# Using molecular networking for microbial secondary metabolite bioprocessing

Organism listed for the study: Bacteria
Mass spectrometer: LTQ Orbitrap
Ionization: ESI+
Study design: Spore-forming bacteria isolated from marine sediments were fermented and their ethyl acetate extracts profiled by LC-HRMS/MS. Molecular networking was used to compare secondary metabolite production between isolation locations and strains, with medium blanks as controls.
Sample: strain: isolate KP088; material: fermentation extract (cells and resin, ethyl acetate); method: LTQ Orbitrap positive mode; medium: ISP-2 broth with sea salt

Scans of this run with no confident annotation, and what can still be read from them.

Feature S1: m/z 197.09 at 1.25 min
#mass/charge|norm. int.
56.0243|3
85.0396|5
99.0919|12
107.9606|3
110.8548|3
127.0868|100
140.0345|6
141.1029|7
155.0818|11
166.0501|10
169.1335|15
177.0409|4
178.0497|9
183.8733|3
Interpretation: Fragments with one fitting formula: 155.0818 C7H11N2O2+, 127.0868 C6H11N2O+, 99.0919 C5H11N2+, 85.0396 C3H5N2O+.

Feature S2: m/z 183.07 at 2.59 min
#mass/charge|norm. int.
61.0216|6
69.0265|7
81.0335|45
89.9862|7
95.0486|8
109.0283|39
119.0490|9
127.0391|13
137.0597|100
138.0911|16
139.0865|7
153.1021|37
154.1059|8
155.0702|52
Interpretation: Fragments with one fitting formula: 138.0911 C8H12NO+.

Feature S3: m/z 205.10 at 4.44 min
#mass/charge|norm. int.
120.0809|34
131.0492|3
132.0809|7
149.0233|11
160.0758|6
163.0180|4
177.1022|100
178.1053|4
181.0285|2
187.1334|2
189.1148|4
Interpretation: Unknown.

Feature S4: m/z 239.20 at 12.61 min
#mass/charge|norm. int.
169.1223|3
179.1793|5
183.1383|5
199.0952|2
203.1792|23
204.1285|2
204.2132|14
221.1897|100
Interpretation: Unknown.

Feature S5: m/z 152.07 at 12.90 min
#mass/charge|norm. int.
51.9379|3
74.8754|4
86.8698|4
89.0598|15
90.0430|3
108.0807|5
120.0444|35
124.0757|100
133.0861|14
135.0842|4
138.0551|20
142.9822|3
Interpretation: Fragments with one fitting formula: 138.0551 C7H8NO2+, 124.0757 C7H10NO+, 108.0807 C7H10N+, 89.0598 C4H9O2+. Often a marker: 89.0598 (polyethylene glycol unit); isomers are possible.

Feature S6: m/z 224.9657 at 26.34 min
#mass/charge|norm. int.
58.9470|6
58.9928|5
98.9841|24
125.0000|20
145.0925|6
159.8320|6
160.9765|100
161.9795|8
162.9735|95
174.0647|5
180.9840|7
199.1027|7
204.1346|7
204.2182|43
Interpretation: Reads as inorganic or metal-containing ion. (p = 0.80)

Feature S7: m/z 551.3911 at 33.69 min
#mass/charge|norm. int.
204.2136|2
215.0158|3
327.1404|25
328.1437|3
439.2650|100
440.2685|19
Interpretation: Not annotated.

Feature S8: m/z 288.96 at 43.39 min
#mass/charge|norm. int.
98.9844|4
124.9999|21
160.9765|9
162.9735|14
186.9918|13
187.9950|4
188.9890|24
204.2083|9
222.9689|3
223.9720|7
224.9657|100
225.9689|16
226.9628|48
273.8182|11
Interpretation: Reads as inorganic or metal-containing ion. (p = 0.80)
